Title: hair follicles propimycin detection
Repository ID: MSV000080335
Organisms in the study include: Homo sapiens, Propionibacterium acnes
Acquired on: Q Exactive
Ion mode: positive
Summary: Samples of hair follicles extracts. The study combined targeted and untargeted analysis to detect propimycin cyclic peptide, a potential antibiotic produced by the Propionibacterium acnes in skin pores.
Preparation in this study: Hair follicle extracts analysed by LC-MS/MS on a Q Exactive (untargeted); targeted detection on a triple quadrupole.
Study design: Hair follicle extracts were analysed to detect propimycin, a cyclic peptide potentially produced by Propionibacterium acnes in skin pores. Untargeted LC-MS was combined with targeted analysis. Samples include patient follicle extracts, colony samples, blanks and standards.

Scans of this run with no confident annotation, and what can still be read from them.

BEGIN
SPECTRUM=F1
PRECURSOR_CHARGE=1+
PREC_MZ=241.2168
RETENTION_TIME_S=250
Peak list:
> 95.086;100 = C7H11+
> 83.086;88 = C6H11+
> 81.071;87 = C6H9+
> 121.101;78
> 109.101;75 = C8H13+
> 135.118;62
> 205.198;58
> 123.118;49
> 97.101;48 = C7H13+
> 107.087;44
> 200.204;40
> 93.071;38 = C7H9+
> 142.161;38
> 97.066;35 = C6H9O+
> 149.134;28
> 85.102;27 = C6H13+
> 91.055;27 = C7H7+
> 99.082;26
END
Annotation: Ion C15H29O2+, likely [M+H]+ of C15H28O2; structure open.

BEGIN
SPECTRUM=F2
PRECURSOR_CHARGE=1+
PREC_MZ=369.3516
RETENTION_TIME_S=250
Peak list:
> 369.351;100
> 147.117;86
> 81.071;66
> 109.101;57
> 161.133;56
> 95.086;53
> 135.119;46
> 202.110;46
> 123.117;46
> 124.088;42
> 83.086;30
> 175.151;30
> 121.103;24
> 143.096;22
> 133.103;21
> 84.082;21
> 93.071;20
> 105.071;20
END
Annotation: Fragments with one fitting formula: 161.133 C12H17+, 147.117 C11H15+, 109.101 C8H13+, 105.071 C8H9+, 95.086 C7H11+, 93.071 C7H9+, 84.082 C5H10N+, 83.086 C6H11+, 81.071 C6H9+. Often a marker: 84.082 (lysine or pipecolate immonium); isomers are possible.

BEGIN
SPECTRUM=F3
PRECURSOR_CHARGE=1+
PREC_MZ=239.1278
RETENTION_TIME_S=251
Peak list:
> 105.033;100 = C7H5O+
> 163.075;89 = C10H11O2+ (C3H8O2 lost)
> 95.086;22 = C7H11+
> 81.070;17 = C6H9+
> 164.079;14
> 89.060;13 = C4H9O2+
> 109.101;10 = C8H13+
> 83.086;10 = C6H11+
> 106.037;9
> 85.101;7 = C6H13+
> 121.102;6
> 97.101;6 = C7H13+
> 107.086;5 = C8H11+
> 123.118;5
> 133.088;3
> 135.118;3
> 203.183;3
> 93.071;3
END
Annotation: Ion C13H19O4+, likely [M+H]+ of C13H18O4; structure open.
Structure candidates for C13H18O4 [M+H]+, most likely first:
  2-[2-(2-methoxyethoxy)ethoxy]-1-phenylethanone, COCCOCCOCC(=O)c1ccccc1: 0.14
  1-(2-hydroxypropoxy)propan-2-yl benzoate, CC(O)COCC(C)OC(=O)c1ccccc1: 0.09
  other: 0.77

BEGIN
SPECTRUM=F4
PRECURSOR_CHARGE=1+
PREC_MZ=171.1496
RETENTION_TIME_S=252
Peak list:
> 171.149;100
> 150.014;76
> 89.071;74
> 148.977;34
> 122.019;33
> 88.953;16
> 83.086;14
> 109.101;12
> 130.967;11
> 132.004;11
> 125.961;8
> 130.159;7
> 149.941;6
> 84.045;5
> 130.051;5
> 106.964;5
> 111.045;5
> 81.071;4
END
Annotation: Tentative composition C9H19N2O+. This spectrum alone may not be enough to confirm it.

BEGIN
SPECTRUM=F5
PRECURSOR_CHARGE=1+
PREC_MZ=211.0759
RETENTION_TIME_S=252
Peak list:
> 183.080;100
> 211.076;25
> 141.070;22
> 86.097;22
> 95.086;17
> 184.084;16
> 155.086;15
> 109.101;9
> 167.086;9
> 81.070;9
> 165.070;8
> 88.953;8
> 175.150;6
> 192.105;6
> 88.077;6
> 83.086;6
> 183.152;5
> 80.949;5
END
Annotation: Precursor loses CO to 183.080. Fragments with one fitting formula: 155.086 C12H11+, 141.070 C11H9+, 88.077 C4H10NO+, 86.097 C5H12N+, 83.086 C6H11+. Often a marker: 86.097 (leucine or isoleucine immonium); isomers are possible.

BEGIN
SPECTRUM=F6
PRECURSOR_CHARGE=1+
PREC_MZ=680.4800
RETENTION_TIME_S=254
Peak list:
> 495.266;100 = C30H40O4P+
> 439.203;55 = C26H32O4P+
> 607.391;54 = C38H56O4P+ (C4H11N lost)
> 551.327;44 = C34H48O4P+
> 496.269;36
> 663.454;33 = C42H64O4P+ (NH3 lost)
> 383.141;25 = C22H24O4P+
> 608.396;24
> 552.332;21
> 664.460;17 = C42H65O4P+•
> 440.205;15
> 327.077;13 = C18H16O4P+
> 384.151;7
> 89.060;6
> 133.087;3
> 609.408;2
> 665.467;2
> 497.276;2
END
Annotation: Likely Tris(2,4-di-tert-butylphenyl)phosphate, CC(C)(C)c1ccc(OP(=O)(Oc2ccc(C(C)(C)C)cc2C(C)(C)C)Oc2ccc(C(C)(C)C)cc2C(C)(C)C)c(C(C)(C)C)c1 (C42H63O4P, [M+NH4]+).
Structure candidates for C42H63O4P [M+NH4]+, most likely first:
  Tris(2,4-di-tert-butylphenyl)phosphate, CC(C)(C)c1ccc(OP(=O)(Oc2ccc(C(C)(C)C)cc2C(C)(C)C)Oc2ccc(C(C)(C)C)cc2C(C)(C)C)c(C(C)(C)C)c1: 0.86
  other: 0.14

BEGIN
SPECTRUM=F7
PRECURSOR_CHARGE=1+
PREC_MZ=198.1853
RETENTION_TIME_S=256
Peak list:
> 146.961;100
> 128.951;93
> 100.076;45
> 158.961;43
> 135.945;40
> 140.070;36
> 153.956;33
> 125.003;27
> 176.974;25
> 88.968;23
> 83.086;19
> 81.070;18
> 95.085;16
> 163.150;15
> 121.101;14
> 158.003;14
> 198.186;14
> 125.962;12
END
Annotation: Tentative composition C12H24NO+. Another ion of the same compound would help confirm this. Much of the strong signal is not assigned to this ion.

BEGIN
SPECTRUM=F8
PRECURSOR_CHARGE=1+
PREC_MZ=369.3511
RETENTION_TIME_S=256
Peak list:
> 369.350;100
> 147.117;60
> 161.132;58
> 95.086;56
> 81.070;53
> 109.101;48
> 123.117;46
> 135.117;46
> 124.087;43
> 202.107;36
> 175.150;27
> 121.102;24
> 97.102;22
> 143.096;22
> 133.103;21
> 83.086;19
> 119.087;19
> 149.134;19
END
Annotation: Fragments with one fitting formula: 161.132 C12H17+, 147.117 C11H15+, 109.101 C8H13+, 97.102 C7H13+, 95.086 C7H11+, 83.086 C6H11+, 81.070 C6H9+.

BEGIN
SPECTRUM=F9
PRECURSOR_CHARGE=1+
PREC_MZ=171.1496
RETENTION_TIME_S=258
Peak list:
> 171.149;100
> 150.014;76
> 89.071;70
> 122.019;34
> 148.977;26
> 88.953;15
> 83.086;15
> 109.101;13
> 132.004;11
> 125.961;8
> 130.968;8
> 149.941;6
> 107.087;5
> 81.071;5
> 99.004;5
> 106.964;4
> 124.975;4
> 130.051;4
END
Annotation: Tentative composition C9H19N2O+. This spectrum alone may not be enough to confirm it.

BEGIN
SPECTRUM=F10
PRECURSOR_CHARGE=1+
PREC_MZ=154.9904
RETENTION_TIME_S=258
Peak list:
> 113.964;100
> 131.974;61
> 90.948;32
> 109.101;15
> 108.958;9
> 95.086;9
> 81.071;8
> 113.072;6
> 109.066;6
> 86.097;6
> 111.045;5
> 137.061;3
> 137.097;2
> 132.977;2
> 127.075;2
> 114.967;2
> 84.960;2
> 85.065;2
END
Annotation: Probably not a sample metabolite as such: iron adduct ion, FeC4H7N2O+.

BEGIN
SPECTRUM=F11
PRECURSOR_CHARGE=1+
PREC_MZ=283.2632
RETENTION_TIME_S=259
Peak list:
> 95.086;100 = C7H11+
> 81.070;87 = C6H9+
> 97.101;77 = C7H13+
> 109.101;65 = C8H13+
> 83.086;64 = C6H11+
> 121.101;62
> 135.117;56
> 85.102;49 = C6H13+
> 149.135;47
> 107.086;47 = C8H11+
> 93.070;39 = C7H9+
> 89.060;33
> 111.082;30 = C7H11O+
> 247.246;27
> 163.150;27
> 123.118;27
> 153.129;25
> 97.066;24 = C6H9O+
END
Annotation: Ion C18H35O2+, likely [M+H]+ of C18H34O2; structure open. Likely class: Fatty Acyls.

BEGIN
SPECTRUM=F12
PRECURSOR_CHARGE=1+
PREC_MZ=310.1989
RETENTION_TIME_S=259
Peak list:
> 310.198;100 = C15H29NNaO4+ precursor
> 267.157;15 = C13H24NaO4+ (C2H5N lost)
> 81.071;14 = C6H9+
> 83.086;10 = C6H11+
> 95.087;9 = C7H11+
> 97.102;9 = C7H13+
> 121.103;7
> 161.098;7
> 123.118;7
> 135.118;6
> 149.134;3
> 111.118;3 = C8H15+
> 109.102;3 = C8H13+
> 85.102;3 = C6H13+
> 107.086;3 = C8H11+
> 202.110;3
> 135.045;2 = C8H7O2+
> 93.070;2 = C7H9+
END
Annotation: Ion C15H29NNaO4+, likely [M+Na]+ of C15H29NO4; structure open. Another ion of the same compound would help confirm this.

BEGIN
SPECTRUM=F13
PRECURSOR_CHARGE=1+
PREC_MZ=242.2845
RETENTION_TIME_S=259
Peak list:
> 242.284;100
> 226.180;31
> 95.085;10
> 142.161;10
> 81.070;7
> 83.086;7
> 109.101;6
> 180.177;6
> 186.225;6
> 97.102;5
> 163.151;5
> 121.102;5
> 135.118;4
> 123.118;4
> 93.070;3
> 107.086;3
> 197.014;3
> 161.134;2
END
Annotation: Tentative composition C16H36N+. This scan alone may not settle the call.

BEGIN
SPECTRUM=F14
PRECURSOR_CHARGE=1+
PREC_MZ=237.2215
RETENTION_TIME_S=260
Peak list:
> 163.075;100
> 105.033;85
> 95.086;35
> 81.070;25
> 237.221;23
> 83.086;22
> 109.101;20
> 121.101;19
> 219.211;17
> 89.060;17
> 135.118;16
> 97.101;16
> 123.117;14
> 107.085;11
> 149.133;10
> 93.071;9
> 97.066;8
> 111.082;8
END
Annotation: The ion is C16H29O+.

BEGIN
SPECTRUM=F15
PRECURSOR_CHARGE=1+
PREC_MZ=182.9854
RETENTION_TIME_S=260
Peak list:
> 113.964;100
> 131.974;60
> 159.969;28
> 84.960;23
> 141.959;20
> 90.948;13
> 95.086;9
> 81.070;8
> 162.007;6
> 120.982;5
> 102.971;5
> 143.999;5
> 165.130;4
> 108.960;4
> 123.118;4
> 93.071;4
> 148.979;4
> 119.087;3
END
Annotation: Reads as inorganic or metal-containing ion.

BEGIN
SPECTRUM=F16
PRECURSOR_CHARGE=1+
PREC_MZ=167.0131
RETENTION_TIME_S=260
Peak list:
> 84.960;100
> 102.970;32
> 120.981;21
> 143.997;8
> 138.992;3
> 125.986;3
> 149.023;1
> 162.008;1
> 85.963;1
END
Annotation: Reads as inorganic or metal-containing ion.

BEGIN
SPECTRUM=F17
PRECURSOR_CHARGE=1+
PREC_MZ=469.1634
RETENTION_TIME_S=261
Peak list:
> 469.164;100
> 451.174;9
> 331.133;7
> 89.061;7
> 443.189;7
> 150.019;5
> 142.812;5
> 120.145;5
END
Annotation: Tentative composition C24H30KO7+. Another ion of the same compound would help confirm this.

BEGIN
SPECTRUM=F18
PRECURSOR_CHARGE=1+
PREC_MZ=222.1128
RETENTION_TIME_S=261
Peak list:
> 149.023;100 = C8H5O3+ (C4H11N lost)
> 222.112;36 = C12H16NO3+ precursor
> 159.969;18
> 119.049;15 = C8H7O+
> 200.972;14
> 155.975;14
> 113.964;12
> 178.123;11 = C11H16NO+ (CO2 lost)
> 141.958;10
> 177.957;9
> 163.039;8 = C9H7O3+ (C3H9N lost)
> 95.085;7 = C7H11+
> 121.101;7
> 81.070;6 = C6H9+
> 91.054;6 = C7H7+
> 109.101;6 = C8H13+
> 156.984;5
> 93.071;5 = C7H9+
END
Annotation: The ion is C12H16NO3+. This scan alone may not settle the call.
Structure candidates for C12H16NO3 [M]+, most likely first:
  C[N+](C)(C)CC(=O)c1ccc(C(=O)O)cc1 (in silico): 0.09
  [2-(1,3-benzodioxol-5-yl)-2-oxoethyl]-trimethylazanium, C[N+](C)(C)CC(=O)c1ccc2c(c1)OCO2: 0.03
  other: 0.88

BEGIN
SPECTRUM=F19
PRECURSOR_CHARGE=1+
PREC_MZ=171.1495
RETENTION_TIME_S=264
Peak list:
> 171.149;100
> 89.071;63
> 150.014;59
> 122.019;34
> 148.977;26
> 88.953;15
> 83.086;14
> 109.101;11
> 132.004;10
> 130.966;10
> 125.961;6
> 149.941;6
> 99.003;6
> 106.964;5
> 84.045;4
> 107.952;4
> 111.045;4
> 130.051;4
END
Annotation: Tentative composition C9H19N2O+. This spectrum alone may not be enough to confirm it.

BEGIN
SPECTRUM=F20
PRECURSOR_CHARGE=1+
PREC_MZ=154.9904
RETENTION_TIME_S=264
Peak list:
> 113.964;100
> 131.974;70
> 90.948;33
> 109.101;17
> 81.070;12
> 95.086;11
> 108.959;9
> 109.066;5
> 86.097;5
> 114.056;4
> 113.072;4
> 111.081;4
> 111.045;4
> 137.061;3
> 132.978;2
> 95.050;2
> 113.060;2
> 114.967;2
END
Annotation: Probably not a sample metabolite as such: iron adduct ion, FeC4H7N2O+.

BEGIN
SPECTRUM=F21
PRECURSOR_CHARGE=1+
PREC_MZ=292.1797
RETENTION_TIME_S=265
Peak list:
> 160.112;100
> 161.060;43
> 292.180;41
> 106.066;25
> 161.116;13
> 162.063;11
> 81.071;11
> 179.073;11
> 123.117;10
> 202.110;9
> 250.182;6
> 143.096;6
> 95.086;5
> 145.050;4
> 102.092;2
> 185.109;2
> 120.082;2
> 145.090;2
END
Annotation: Fragments with one fitting formula: 160.112 C11H14N+, 95.086 C7H11+, 81.071 C6H9+.

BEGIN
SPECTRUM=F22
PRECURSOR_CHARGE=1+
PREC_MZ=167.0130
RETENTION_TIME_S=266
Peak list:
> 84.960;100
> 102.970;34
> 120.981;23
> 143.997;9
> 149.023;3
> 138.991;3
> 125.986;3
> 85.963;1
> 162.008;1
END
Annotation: Reads as inorganic or metal-containing ion.

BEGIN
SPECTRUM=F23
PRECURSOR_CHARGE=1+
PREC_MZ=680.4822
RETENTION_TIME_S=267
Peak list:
> 495.266;100 = C30H40O4P+
> 439.203;65 = C26H32O4P+
> 551.329;54 = C34H48O4P+
> 607.392;48 = C38H56O4P+ (C4H11N lost)
> 663.455;40 = C42H64O4P+ (NH3 lost)
> 496.269;40
> 383.140;30 = C22H24O4P+
> 608.396;25 = C38H57O4P+•
> 552.332;23
> 664.456;23
> 440.206;19
> 453.189;13
> 327.083;10
> 384.148;3
> 497.280;3
> 553.340;3
> 454.197;2
> 521.644;2
END
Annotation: Likely Tris(2,4-di-tert-butylphenyl)phosphate, CC(C)(C)c1ccc(OP(=O)(Oc2ccc(C(C)(C)C)cc2C(C)(C)C)Oc2ccc(C(C)(C)C)cc2C(C)(C)C)c(C(C)(C)C)c1 (C42H63O4P, [M+NH4]+). Likely class: Organic phosphoric acids and derivatives.
Structure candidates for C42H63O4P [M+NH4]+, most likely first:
  Tris(2,4-di-tert-butylphenyl)phosphate, CC(C)(C)c1ccc(OP(=O)(Oc2ccc(C(C)(C)C)cc2C(C)(C)C)Oc2ccc(C(C)(C)C)cc2C(C)(C)C)c(C(C)(C)C)c1: 0.86
  other: 0.14

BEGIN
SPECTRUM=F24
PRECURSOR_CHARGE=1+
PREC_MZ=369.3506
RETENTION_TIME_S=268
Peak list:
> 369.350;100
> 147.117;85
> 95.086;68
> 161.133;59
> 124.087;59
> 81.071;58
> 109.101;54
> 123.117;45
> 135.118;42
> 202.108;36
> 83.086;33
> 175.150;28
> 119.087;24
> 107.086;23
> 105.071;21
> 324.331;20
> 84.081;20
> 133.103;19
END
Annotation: Precursor loses CH3NO to 324.331. Fragments with one fitting formula: 161.133 C12H17+, 147.117 C11H15+, 109.101 C8H13+, 107.086 C8H11+, 95.086 C7H11+, 84.081 C5H10N+, 83.086 C6H11+, 81.071 C6H9+. Often a marker: 84.081 (lysine or pipecolate immonium); isomers are possible.

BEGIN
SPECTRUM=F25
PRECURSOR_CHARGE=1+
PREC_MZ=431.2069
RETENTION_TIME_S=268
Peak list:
> 119.085;100 = C9H11+
> 117.070;28 = C9H9+
> 135.080;28 = C9H11O+
> 259.169;11 = C17H23O2+
> 107.085;9 = C8H11+
> 120.090;9
> 133.066;8
> 260.176;3
> 118.074;3
> 136.085;3
> 151.077;3
> 363.117;2
> 227.130;2
> 245.141;2
> 202.110;2
> 89.061;2
> 115.055;2
> 149.060;2
END
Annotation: Tentative composition C24H31O7+.
